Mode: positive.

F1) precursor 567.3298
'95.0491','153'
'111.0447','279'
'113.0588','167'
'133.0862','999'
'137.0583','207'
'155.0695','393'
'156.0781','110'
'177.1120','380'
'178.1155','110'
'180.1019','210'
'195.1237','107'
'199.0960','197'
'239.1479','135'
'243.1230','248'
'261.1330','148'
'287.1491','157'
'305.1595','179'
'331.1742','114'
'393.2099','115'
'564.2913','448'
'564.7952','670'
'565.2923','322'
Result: Fragments with one fitting formula: 133.0862 C6H13O3+, 111.0447 C6H7O2+. Often a marker: 133.0862 (polyethylene glycol unit); isomers are possible. No formula scored well. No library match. RT 281 s.

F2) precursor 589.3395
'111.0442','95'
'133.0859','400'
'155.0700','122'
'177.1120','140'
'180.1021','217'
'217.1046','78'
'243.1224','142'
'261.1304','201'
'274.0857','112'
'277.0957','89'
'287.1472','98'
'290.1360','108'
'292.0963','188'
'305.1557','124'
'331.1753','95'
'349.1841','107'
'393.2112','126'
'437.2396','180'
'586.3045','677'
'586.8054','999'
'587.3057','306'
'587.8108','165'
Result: Fragments with one fitting formula: 133.0859 C6H13O3+, 111.0442 C6H7O2+. Often a marker: 133.0859 (polyethylene glycol unit); isomers are possible. No formula scored well. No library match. RT 281 s.

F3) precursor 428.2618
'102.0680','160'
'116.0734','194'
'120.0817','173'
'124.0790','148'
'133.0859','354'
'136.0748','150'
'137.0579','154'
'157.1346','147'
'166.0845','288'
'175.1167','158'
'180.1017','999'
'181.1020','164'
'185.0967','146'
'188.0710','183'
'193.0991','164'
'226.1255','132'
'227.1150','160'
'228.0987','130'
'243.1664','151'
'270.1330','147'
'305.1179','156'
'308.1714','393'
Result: Fragments with one fitting formula: 133.0859 C6H13O3+. Often a marker: 133.0859 (polyethylene glycol unit); isomers are possible. No formula scored well. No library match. RT 282 s.

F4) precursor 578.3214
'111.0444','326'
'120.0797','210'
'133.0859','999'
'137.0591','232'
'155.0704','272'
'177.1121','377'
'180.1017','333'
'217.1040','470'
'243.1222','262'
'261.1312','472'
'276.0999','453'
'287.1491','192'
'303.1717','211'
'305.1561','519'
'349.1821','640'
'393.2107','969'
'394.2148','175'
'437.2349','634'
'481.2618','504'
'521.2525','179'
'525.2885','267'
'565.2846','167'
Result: Fragments with one fitting formula: 155.0704 C8H11O3+, 133.0859 C6H13O3+, 120.0797 C8H10N+, 111.0444 C6H7O2+. Often a marker: 133.0859 (polyethylene glycol unit), 120.0797 (phenylalanine immonium); isomers are possible. No formula scored well. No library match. RT 283 s.

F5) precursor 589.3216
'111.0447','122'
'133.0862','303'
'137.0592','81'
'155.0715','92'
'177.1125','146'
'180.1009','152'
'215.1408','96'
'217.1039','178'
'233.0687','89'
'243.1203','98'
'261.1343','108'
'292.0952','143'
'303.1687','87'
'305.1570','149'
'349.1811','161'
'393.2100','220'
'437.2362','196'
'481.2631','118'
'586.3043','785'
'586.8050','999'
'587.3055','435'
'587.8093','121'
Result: Fragments with one fitting formula: 133.0862 C6H13O3+, 111.0447 C6H7O2+. Often a marker: 133.0862 (polyethylene glycol unit); isomers are possible. No formula scored well. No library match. RT 283 s.

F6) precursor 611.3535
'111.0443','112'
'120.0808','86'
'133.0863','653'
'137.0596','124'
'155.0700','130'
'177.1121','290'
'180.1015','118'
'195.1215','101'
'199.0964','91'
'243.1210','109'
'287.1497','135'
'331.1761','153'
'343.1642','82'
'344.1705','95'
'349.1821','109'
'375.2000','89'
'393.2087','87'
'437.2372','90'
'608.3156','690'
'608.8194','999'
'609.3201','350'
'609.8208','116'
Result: Fragments with one fitting formula: 133.0863 C6H13O3+, 120.0808 C8H10N+, 111.0443 C6H7O2+. Often a marker: 133.0863 (polyethylene glycol unit); isomers are possible. No formula scored well. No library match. RT 284 s.

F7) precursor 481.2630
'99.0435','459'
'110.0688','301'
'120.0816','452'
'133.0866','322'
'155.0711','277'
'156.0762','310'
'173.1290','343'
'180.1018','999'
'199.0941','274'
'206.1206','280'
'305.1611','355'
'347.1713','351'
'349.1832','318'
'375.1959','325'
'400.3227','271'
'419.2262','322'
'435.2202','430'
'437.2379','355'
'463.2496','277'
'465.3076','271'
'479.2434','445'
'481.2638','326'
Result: Precursor loses C2H6O to 435.2202. Fragments with one fitting formula: 156.0762 C6H10N3O2+, 133.0866 C6H13O3+. Often a marker: 133.0866 (polyethylene glycol unit); isomers are possible. No formula scored well. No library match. RT 285 s.

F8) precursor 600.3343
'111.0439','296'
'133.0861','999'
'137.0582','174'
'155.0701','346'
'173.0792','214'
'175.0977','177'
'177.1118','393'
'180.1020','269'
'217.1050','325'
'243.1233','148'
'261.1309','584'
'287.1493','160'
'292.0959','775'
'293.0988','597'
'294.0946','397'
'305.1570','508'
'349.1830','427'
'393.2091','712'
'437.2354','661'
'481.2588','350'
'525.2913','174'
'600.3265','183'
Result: Fragments with one fitting formula: 133.0861 C6H13O3+. Often a marker: 133.0861 (polyethylene glycol unit); isomers are possible. No formula scored well. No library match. RT 285 s.

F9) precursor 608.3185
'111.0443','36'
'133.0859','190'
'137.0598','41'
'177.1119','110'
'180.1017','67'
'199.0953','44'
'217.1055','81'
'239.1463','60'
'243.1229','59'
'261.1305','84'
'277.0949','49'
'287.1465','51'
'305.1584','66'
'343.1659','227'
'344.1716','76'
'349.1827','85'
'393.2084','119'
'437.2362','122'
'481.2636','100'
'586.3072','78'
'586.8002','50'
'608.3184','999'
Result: Fragments with one fitting formula: 133.0859 C6H13O3+, 111.0443 C6H7O2+. Often a marker: 133.0859 (polyethylene glycol unit); isomers are possible. No formula scored well. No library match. RT 286 s.

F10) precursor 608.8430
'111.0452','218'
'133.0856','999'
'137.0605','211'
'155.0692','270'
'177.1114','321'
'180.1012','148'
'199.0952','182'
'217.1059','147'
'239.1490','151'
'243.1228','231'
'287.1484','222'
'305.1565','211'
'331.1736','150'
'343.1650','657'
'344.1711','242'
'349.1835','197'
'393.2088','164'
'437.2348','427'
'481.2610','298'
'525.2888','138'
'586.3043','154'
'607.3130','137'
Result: No formula scored well. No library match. RT 288 s.

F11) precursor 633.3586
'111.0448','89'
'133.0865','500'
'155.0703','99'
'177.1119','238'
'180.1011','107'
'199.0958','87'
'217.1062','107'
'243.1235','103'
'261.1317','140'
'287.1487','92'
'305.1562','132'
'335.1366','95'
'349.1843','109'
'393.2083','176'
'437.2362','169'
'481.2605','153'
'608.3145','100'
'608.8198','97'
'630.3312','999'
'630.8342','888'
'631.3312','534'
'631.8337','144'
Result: Fragments with one fitting formula: 155.0703 C8H11O3+, 133.0865 C6H13O3+, 111.0448 C6H7O2+. Often a marker: 133.0865 (polyethylene glycol unit); isomers are possible. No formula scored well. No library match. RT 289 s.

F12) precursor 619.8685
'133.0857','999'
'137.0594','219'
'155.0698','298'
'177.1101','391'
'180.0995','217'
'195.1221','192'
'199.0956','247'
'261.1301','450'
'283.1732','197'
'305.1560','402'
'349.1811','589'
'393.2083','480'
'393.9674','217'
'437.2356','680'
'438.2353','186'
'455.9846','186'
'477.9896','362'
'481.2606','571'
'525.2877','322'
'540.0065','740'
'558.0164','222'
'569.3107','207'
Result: Reads as inorganic or metal-containing ion. A better scan would help confirm this. Confidence 0.78. RT 291 s.

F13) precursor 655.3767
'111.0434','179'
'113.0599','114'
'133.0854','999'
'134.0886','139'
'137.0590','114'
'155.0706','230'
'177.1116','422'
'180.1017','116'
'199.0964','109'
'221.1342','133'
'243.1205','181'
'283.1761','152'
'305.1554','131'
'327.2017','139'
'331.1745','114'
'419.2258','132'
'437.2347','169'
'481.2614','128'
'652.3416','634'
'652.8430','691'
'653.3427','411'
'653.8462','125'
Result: Fragments with one fitting formula: 155.0706 C8H11O3+, 113.0599 C6H9O2+. No formula scored well. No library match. RT 291 s.

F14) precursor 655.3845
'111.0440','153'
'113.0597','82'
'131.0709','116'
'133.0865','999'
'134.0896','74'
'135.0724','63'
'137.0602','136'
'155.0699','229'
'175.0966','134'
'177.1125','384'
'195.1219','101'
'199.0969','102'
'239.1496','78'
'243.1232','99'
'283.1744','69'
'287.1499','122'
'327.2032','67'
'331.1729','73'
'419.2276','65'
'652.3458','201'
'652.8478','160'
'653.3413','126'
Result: Fragments with one fitting formula: 137.0602 C8H9O2+, 133.0865 C6H13O3+, 131.0709 C6H11O3+. Often a marker: 133.0865 (polyethylene glycol unit); isomers are possible. Formula candidates: C38H55O9+ 0.18. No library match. RT 297 s.

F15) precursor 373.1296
'110.0725','50'
'120.0837','50'
'166.0858','49'
'180.1004','112'
'239.0725','86'
'240.0734','59'
'253.0858','115' = C16H13O3+
'271.0973','461' = C16H15O4+
'272.1007','76'
'281.0828','266'
'282.0827','83'
'285.1133','79' = C17H17O4+
'295.0947','81' = C18H15O4+
'296.0919','48'
'298.0874','77'
'313.1081','999' = C18H17O5+
'313.1561','64'
'314.1110','83'
'315.1205','53' = C18H19O5+
'337.1059','50' = C20H17O5+
'355.1171','274' = C20H19O6+
'356.1209','71'
Result: Tentative composition C20H21O7+. Confidence 0.77. RT 297 s.

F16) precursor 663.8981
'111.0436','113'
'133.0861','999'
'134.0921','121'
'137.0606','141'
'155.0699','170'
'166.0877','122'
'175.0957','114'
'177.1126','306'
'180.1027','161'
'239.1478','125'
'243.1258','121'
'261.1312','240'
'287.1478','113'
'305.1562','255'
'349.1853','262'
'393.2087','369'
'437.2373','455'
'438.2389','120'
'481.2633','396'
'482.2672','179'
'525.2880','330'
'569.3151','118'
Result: Fragments with one fitting formula: 133.0861 C6H13O3+. Often a marker: 133.0861 (polyethylene glycol unit); isomers are possible. No formula scored well. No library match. RT 298 s.

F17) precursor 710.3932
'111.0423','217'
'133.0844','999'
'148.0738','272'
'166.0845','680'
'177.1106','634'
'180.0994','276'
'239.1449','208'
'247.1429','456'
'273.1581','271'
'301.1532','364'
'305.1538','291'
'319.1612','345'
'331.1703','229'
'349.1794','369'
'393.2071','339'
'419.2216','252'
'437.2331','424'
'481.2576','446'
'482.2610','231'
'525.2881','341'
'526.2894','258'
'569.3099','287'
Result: No formula scored well. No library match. RT 299 s.

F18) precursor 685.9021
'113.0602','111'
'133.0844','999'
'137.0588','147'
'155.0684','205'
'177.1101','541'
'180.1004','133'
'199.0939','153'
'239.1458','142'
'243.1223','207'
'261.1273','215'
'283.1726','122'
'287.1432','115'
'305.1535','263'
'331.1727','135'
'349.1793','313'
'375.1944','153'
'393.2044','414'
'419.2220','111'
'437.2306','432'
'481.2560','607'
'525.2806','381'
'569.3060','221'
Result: Fragments with one fitting formula: 113.0602 C6H9O2+. No formula scored well. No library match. RT 301 s.

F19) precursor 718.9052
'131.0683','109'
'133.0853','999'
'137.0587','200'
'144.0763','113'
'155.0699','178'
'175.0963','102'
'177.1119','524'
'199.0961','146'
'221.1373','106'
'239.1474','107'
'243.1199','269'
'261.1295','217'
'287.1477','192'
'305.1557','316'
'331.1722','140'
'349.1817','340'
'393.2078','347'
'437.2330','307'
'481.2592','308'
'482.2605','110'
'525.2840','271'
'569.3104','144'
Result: No formula scored well. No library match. RT 302 s.

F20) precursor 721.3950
'133.0853','171'
'155.0693','30' = C8H11O3+
'175.0964','28'
'177.1111','74'
'199.0945','26' = C8H13N3O3+•
'217.1047','30'
'261.1297','28'
'287.1451','25'
'305.1548','40' = C21H21O2+
'349.1830','51' = C26H23N+•
'375.1977','25'
'393.2073','45'
'437.2363','53' = C21H33N4O6+
'481.2592','75'
'525.2831','75' = C32H37N4O3+
'526.2908','26'
'569.3141','45'
'718.3802','257'
'718.8817','187'
'719.3842','142'
'719.8851','56'
'721.3906','999' = precursor
Result: Tentative composition C43H53N4O6+. A better scan would help confirm this. Confidence 0.71. RT 303 s.

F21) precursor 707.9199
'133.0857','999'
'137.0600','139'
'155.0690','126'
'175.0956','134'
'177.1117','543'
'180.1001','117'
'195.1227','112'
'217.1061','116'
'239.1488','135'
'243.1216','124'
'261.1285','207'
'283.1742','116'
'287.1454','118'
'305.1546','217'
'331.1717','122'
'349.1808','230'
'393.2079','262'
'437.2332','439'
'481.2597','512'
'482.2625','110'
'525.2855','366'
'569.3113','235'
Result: No formula scored well. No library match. RT 304 s.

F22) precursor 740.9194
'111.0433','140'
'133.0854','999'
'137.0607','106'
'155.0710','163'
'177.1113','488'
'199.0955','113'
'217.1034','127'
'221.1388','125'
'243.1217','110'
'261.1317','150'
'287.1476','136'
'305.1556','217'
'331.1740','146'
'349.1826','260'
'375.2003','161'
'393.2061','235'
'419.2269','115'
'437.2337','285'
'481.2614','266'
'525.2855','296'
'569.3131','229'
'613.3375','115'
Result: No formula scored well. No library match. RT 305 s.

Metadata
Listed for the study as a whole: Homo sapiens, Rattus norvegicus
Instrument: maXis
Preparation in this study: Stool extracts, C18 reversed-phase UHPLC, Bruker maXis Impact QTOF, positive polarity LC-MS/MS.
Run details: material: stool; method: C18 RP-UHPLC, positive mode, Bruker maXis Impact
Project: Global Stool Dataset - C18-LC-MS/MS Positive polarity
